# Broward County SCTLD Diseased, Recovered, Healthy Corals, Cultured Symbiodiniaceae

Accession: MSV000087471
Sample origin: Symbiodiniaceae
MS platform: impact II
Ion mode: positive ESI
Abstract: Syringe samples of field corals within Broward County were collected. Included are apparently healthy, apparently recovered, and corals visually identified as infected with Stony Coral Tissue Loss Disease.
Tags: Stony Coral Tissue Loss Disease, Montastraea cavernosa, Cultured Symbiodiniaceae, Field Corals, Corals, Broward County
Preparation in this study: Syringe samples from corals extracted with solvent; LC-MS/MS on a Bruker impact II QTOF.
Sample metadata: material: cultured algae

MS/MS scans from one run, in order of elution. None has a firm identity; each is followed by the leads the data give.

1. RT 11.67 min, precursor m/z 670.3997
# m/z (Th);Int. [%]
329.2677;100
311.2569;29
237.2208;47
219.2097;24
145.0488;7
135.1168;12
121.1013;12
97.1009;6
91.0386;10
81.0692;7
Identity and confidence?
By mass alone: 135.1168 C10H15+, 121.1013 C9H13+, 97.1009 C7H13+, 91.0386 C3H7O3+. Candidate ion formulas, none certain: C31H60NO14+ (score 0.25, explains 100%).

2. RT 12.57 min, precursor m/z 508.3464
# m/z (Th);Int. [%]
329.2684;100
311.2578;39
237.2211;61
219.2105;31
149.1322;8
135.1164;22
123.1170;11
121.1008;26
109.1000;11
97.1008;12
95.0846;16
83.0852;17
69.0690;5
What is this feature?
By mass alone: 149.1322 C11H17+, 135.1164 C10H15+, 123.1170 C9H15+, 121.1008 C9H13+, 97.1008 C7H13+, 83.0852 C6H11+, 69.0690 C5H9+. Candidate ion formulas, none certain: C29H50NO4S+ (score 0.40, explains 100%); C25H50NO9+ (score 0.28, explains 100%).

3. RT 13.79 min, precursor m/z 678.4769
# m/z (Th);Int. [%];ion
678.4762;100;C35H68NO11+ (precursor)
661.4503;13;C35H65O11+ (NH3 lost)
247.2057;27;C17H27O+
165.0907;4;C10H13O2+
147.0811;8;C10H11O+
133.0857;22;C6H13O3+
89.0594;38;C4H9O2+
85.1007;7;C6H13+
Best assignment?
[M+NH4]+ of C35H64O11; a weak lead is CC(C)CCCCCCc1ccc(OCCOCCOCCOCCOCCOCCOCCOCCOCCOCCO)cc1 or something close to it.
Ranked candidates for C35H64O11 [M+NH4]+: CCCCCCCCCc1ccc(OCCOCCOCCOCCOCCOCCOCCOCCOCCOCCO)cc1 (0.29); CCCCCCC(C)(C)c1ccc(OCCOCCOCCOCCOCCOCCOCCOCCOCCOCCO)cc1 (0.14); CC(C)C(C)CC(C)(C)c1ccc(OCCOCCOCCOCCOCCOCCOCCOCCOCCOCCO)cc1 (0.06); CC(C)CCCCCCc1ccc(OCCOCCOCCOCCOCCOCCOCCOCCOCCOCCO)cc1 (0.03); none of these (0.48)

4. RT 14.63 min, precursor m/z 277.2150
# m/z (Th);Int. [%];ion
210.1854;6;
198.1842;9;
184.1707;12;
179.1790;19;C13H23+ (C5H6O2 lost)
175.1485;13;C13H19+
165.1632;24;C12H21+
161.1318;17;C12H17+
151.1477;18;C11H19+
147.1168;23;C11H15+
137.1325;15;C10H17+
133.1008;25;C10H13+
123.1169;31;C9H15+
121.1009;22;C9H13+
114.0909;20;
109.1008;57;C8H13+
97.1010;33;C7H13+
95.0852;100;C7H11+
83.0854;43;C6H11+
81.0696;72;C6H9+
Annotation?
Ion formula probably C18H29O2+.

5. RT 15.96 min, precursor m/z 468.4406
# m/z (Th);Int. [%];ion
468.4407;100;C29H58NO3+ (precursor)
368.3527;34;C23H46NO2+
311.2946;66;C20H39O2+
123.1173;7;C9H15+
102.0914;42;C5H12NO+
85.0644;12;C5H9O+
81.0701;5;C6H9+
What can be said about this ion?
Likely CCCCCCCCCCCCCCCCCC(=O)OCCN1C(C)(C)CC(O)CC1(C)C or a close isomer (C29H57NO3, [M+H]+).
Ranked candidates for C29H57NO3 [M+H]+: CCCCCCCCCCCCCCCCCC(=O)OCCN1C(C)(C)CC(O)CC1(C)C (0.71); none of these (0.29)

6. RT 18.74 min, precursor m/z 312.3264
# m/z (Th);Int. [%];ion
312.3263;100;C20H42NO+ (precursor)
186.1858;1;C11H24NO+
144.1388;1;C8H18NO+
130.1231;1;C7H16NO+
116.1072;3;C6H14NO+
102.0915;8;C5H12NO+
97.1014;1;C7H13+
95.0855;1;C7H11+
88.0759;12;C4H10NO+
85.1010;1;C6H13+
83.0859;1;C6H11+
81.0707;1;C6H9+
74.0602;3;C3H8NO+
71.0854;1;C5H11+
69.0701;1;C5H9+
Annotation?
[M+H]+ of C20H41NO; a weak lead is Icosanamide, CCCCCCCCCCCCCCCCCCCC(N)=O or something close to it. Likely class: Fatty Acyls.
Ranked candidates for C20H41NO [M+H]+: Icosanamide, CCCCCCCCCCCCCCCCCCCC(N)=O (0.35); none of these (0.65)

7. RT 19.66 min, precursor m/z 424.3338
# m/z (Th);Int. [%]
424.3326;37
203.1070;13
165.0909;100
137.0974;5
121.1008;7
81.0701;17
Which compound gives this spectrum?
By mass alone: 121.1008 C9H13+, 81.0701 C6H9+. Candidate ion formulas, none certain: C25H47NO2P+ (score 0.21, explains 100%).

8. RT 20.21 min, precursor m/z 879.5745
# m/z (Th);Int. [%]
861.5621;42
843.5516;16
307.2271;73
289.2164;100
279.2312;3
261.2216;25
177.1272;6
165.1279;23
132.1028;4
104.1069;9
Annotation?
Neutral losses: H2O to 861.5621, 2 H2O to 843.5516. By mass alone: 165.1279 C11H17O+, 104.1069 C5H14NO+.

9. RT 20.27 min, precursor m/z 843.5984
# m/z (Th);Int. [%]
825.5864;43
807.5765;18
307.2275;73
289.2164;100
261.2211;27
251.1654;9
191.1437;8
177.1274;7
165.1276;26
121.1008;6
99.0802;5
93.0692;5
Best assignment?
Neutral losses: H2O to 825.5864, 2 H2O to 807.5765. By mass alone: 121.1008 C9H13+.

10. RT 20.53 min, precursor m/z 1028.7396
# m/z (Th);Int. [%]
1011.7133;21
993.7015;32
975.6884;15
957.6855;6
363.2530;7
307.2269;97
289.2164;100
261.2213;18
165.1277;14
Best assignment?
Neutral losses: NH3 to 1011.7133, H2O + NH3 to 993.7015.
